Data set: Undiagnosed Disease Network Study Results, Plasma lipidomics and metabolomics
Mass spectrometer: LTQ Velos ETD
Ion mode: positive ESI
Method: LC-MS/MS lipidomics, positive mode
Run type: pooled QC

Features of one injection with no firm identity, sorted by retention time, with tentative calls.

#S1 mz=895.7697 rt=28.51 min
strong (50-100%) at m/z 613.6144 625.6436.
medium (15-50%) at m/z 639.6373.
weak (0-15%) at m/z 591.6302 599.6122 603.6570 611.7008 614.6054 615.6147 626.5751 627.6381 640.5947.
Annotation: Ion C56H104NaO6+, likely [M+Na]+ of C56H104O6; structure open. Class: Glycerolipids. This scan alone may not settle the call. Confidence 0.92.
Annotated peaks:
- 639.6373 = C43H84NaO+
- 627.6381 = C42H84NaO+
- 613.6144 = C39H81O4+
- 599.6122 = C42H79O+

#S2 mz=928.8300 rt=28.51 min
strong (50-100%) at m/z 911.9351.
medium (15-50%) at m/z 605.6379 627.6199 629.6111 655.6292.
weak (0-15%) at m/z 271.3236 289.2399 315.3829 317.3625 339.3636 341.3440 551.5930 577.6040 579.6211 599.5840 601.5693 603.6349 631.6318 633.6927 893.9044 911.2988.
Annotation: Tentative composition C59H110NO6+.

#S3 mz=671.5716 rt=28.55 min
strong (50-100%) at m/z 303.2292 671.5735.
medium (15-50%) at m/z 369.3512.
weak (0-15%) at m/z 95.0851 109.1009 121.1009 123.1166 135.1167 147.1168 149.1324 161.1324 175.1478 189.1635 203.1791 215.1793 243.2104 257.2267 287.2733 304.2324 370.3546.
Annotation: Tentatively the lipid CE 18:2 (C45H76O2, [M+Na]+). Confidence 0.57.
Annotated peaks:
- 671.5735 = precursor
- 369.3512 = C27H45+
- 303.2292 = C18H32NaO2+
- 161.1324 = C12H17+
- 147.1168 = C11H15+

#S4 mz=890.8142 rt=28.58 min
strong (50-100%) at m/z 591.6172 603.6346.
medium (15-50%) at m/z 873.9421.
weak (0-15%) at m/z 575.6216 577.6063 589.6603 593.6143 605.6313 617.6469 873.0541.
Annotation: The ion is C56H108NO6+. This scan alone may not settle the call.

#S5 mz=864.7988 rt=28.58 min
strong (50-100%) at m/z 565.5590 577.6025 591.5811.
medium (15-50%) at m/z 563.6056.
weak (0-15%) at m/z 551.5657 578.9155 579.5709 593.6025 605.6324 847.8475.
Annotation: Tentative composition C54H106NO6+. This scan alone may not settle the call.

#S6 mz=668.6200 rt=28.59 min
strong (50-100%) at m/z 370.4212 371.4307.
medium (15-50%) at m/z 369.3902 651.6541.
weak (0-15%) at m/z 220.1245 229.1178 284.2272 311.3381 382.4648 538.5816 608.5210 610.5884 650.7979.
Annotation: Tentative composition C41H82NO5+. This scan alone may not settle the call.

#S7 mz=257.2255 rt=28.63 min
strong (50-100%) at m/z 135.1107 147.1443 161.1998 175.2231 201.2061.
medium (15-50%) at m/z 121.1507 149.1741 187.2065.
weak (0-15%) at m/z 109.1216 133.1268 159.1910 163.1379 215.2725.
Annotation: The ion is C19H29+. This scan alone may not settle the call. Much of the strong signal is not assigned to this ion.

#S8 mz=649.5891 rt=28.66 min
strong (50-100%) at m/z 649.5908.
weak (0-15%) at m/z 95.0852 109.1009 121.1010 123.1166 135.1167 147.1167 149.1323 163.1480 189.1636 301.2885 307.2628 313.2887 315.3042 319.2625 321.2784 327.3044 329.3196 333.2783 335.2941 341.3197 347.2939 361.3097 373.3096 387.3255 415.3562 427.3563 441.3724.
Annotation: Tentatively the lipid CE 18:2 (C45H76O2, [M+H]+). Confidence 0.51.
Annotated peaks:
- 649.5908 = precursor
- 441.3724 = C30H49O2+
- 427.3563 = C29H47O2+
- 415.3562 = C28H47O2+
- 387.3255 = C26H43O2+
- 373.3096 = C25H41O2+
- 361.3097 = C24H41O2+
- 347.2939 = C23H39O2+
- 341.3197 = C25H41+
- 335.2941 = C22H39O2+
- 333.2783 = C22H37O2+
- 329.3196 = C24H41+
- 327.3044 = C24H39+
- 321.2784 = C21H37O2+
- 319.2625 = C21H35O2+
- 315.3042 = C23H39+
- 313.2887 = C23H37+
- 307.2628 = C20H35O2+
- 301.2885 = C22H37+
- 189.1636 = C14H21+
- 163.1480 = C12H19+
- 149.1323 = C11H17+
- 147.1167 = C11H15+
- 135.1167 = C10H15+
- 123.1166 = C9H15+
- 121.1010 = C9H13+
- 109.1009 = C8H13+
- 95.0852 = C7H11+
